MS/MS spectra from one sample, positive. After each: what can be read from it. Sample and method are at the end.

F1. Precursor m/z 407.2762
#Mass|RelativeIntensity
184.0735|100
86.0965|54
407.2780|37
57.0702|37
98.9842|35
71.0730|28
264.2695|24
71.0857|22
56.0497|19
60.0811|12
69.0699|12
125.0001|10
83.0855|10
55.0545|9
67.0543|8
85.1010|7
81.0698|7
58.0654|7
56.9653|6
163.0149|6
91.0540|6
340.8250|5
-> Small ions: 91.0540 C7H7+, 86.0965 C5H12N+, 85.1010 C6H13+, 83.0855 C6H11+, 81.0698 C6H9+, 71.0857 C5H11+, 69.0699 C5H9+, 67.0543 C5H7+, 60.0811 C3H10N+, 58.0654 C3H8N+, 57.0702 C4H9+, 56.0497 C3H6N+, 55.0545 C4H7+. No formula scored well. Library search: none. It comes off at 12.4 min.

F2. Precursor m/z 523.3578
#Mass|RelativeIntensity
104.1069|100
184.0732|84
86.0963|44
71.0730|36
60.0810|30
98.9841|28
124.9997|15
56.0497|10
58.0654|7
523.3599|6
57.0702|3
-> Ion formula C26H53NO7P+; adduct and structure open. Class: Glycerophospholipids. What was isolated is the M+1 isotope of that ion. It comes off at 15.1 min.

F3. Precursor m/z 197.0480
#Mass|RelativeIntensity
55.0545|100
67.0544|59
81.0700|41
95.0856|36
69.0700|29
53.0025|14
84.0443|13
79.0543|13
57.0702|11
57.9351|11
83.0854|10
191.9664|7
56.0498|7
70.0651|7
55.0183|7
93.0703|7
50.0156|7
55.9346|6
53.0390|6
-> Small ions: 93.0703 C7H9+, 84.0443 C4H6NO+, 81.0700 C6H9+, 79.0543 C6H7+, 70.0651 C4H8N+, 69.0700 C5H9+, 67.0544 C5H7+, 57.0702 C4H9+, 56.0498 C3H6N+, 55.0545 C4H7+, 55.0183 C3H3O+, 53.0390 C4H5+. Tentative formulas, best first: C9H10ClN2O+ (77% of fragment height). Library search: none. It comes off at 11.9 min.

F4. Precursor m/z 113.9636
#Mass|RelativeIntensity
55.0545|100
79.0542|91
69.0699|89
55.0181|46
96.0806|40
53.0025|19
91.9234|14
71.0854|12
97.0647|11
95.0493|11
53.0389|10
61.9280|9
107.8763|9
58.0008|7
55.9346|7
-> No formula scored well. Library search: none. It comes off at 14.0 min.

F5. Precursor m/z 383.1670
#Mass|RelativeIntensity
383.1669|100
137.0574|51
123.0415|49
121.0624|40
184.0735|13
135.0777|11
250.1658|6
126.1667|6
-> Tentative formulas, best first: C17H28NaO8+ (85% of fragment height). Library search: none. It comes off at 11.5 min.

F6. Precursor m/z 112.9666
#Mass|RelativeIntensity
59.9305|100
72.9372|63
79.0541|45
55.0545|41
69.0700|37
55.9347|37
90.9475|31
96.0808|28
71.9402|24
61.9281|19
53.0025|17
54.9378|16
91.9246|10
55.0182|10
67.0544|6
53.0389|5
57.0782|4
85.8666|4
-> No formula scored well. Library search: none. It comes off at 10.8 min.

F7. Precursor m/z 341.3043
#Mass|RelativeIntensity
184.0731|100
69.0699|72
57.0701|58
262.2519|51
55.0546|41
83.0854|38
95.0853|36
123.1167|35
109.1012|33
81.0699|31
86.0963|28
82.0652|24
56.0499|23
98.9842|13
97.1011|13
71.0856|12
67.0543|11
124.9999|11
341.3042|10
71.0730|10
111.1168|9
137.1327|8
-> Small ions: 137.1327 C10H17+, 123.1167 C9H15+, 111.1168 C8H15+, 109.1012 C8H13+, 97.1011 C7H13+, 95.0853 C7H11+, 86.0963 C5H12N+, 83.0854 C6H11+, 82.0652 C5H8N+, 81.0699 C6H9+, 71.0856 C5H11+, 69.0699 C5H9+, 67.0543 C5H7+, 57.0701 C4H9+, 56.0499 C3H6N+, 55.0546 C4H7+. No formula scored well. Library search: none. It comes off at 14.3 min.

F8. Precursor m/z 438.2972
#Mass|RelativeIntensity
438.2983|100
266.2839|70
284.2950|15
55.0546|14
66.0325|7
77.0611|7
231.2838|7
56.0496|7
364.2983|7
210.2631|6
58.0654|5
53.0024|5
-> C21H45NO6P+; most likely C21H44NO6P as [M+H]+. No structure assigned. Class: Glycerophospholipids. It comes off at 13.5 min.
Assigned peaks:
53.0024 C3HO+
55.0546 C4H7+
56.0496 C3H6N+
58.0654 C3H8N+
266.2839 C18H36N+ loss of C3H9O6P
284.2950 C18H38NO+ loss of C3H7O5P
364.2983 C19H43NO3P+ loss of C2H2O3
438.2983 C21H45NO6P+ (precursor)

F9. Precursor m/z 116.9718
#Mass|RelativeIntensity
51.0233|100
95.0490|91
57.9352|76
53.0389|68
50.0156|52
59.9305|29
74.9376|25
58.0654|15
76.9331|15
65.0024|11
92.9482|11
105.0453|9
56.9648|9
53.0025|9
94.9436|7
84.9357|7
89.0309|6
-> No formula scored well. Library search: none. It comes off at 12.0 min.

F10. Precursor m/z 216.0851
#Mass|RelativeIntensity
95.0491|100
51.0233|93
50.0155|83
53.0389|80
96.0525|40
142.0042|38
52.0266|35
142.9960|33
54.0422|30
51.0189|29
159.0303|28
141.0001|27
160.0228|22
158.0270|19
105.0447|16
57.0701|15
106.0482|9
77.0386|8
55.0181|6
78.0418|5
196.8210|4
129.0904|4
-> Mass differences fit C4H8 to 160.0228. Small ions: 105.0447 C6H5N2+, 95.0491 C6H7O+, 77.0386 C6H5+, 57.0701 C4H9+, 55.0181 C3H3O+, 53.0389 C4H5+, 51.0233 C4H3+. No formula scored well. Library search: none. It comes off at 10.9 min.

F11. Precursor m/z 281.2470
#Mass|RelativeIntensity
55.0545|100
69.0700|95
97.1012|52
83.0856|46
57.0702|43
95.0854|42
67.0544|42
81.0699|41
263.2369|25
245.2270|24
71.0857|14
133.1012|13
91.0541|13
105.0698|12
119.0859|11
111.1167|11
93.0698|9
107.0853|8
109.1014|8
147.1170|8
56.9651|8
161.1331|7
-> Ion formula C18H33O2+; adduct and structure open. It comes off at 15.3 min.
Assigned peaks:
55.0545 C4H7+
57.0702 C4H9+
67.0544 C5H7+
69.0700 C5H9+
71.0857 C5H11+
81.0699 C6H9+
83.0856 C6H11+ loss of C12H22O2
91.0541 C7H7+ loss of C11H26O2
93.0698 C7H9+ loss of C11H24O2
95.0854 C7H11+ loss of C11H22O2
97.1012 C7H13+ loss of C11H20O2
105.0698 C8H9+ loss of C10H24O2
107.0853 C8H11+ loss of C10H22O2
109.1014 C8H13+ loss of C10H20O2
111.1167 C8H15+ loss of C10H18O2
119.0859 C9H11+ loss of C9H22O2
133.1012 C10H13+ loss of C8H20O2
147.1170 C11H15+ loss of C7H18O2
245.2270 C18H29+ loss of 2 H2O
263.2369 C18H31O+ loss of H2O

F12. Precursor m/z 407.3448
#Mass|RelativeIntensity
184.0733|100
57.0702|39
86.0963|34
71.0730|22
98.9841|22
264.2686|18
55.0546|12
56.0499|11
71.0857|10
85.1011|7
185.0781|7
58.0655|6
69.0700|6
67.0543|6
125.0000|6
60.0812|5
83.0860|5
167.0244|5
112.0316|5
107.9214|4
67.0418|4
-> Small ions: 86.0963 C5H12N+, 85.1011 C6H13+, 71.0857 C5H11+, 69.0700 C5H9+, 67.0543 C5H7+, 60.0812 C3H10N+, 58.0655 C3H8N+, 57.0702 C4H9+, 56.0499 C3H6N+, 55.0546 C4H7+. No formula scored well. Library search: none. It comes off at 14.7 min.

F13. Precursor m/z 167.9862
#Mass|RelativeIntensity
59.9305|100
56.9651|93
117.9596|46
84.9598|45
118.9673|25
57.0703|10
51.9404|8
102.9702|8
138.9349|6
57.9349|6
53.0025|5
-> Reads as inorganic or metal-containing ion. It comes off at 13.7 min.

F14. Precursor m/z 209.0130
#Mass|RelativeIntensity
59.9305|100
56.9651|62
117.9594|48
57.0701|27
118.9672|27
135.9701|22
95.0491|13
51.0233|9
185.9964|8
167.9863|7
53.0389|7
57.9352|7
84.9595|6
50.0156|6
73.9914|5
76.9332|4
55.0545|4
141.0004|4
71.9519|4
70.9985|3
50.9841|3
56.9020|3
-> Reads as inorganic or metal-containing ion. It comes off at 11.5 min.

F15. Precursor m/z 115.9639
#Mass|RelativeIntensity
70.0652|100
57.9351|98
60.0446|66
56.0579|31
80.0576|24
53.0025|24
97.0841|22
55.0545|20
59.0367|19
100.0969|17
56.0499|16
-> No formula scored well. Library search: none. It comes off at 15.4 min.

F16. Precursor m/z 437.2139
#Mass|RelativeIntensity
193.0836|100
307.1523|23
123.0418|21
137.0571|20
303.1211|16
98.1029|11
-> C21H34NaO8+; most likely C21H34O8 as [M+Na]+. No structure assigned. It comes off at 11.3 min.
Assigned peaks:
123.0418 C5H8NaO2+
137.0571 C6H10NaO2+
193.0836 C9H14NaO3+
303.1211 C15H20NaO5+ loss of C6H14O3
307.1523 C15H24NaO5+ loss of C6H10O3

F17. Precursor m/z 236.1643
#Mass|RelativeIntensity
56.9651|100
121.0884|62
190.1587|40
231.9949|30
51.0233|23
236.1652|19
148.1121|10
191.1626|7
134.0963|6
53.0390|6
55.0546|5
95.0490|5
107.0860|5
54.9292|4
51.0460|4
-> C14H22NO2+; most likely C14H21NO2 as [M+H]+. No structure assigned. Class: Carboxylic acids and derivatives. It comes off at 11.1 min.
Assigned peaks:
51.0233 C4H3+ loss of C10H19NO2
53.0390 C4H5+ loss of C10H17NO2
55.0546 C4H7+ loss of C10H15NO2
95.0490 C6H7O+ loss of C8H15NO
107.0860 C8H11+ loss of C6H11NO2
121.0884 C8H11N+•
134.0963 C9H12N+ loss of C5H10O2
148.1121 C10H14N+ loss of C4H8O2
190.1587 C13H20N+ loss of CH2O2
236.1652 C14H22NO2+ (precursor)
Candidates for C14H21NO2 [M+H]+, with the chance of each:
2-(2,6-dimethylanilino)-4-methylpentanoic acid, Cc1cccc(C)c1NC(CC(C)C)C(=O)O 0.24
2-(3,5-dimethylanilino)-4-methylpentanoic acid, Cc1cc(C)cc(NC(CC(C)C)C(=O)O)c1 0.04
not listed 0.72

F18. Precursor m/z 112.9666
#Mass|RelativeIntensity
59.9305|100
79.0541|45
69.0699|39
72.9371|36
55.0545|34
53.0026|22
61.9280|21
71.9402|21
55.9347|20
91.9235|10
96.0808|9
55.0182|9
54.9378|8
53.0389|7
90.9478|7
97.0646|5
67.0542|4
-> No formula scored well. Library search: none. It comes off at 11.6 min.

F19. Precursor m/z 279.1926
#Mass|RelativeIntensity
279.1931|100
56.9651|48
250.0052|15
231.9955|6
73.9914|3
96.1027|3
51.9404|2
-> Best ion formula, uncertain: C15H28NaO3+. Another ion of the same compound would help confirm this. It comes off at 11.1 min.

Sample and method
Species: Homo sapiens
MS platform: Q Exactive
Run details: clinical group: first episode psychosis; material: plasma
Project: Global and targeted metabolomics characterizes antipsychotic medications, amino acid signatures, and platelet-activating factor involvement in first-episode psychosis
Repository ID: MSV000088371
